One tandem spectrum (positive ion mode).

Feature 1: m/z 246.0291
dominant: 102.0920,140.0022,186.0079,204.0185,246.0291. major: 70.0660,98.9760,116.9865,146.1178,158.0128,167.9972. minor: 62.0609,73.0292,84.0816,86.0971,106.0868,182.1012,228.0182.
Probably not a sample metabolite as such: calcium adduct ion, CaC7H12NO6+. Retention 63 s.

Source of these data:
Species: Pseudomonas frederiksbergensis
MS platform: Q Exactive
Preparation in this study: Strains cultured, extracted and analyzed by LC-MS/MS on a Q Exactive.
Strain: OS210
Project: Tiny Earth JGI strains Batch 1
Accession: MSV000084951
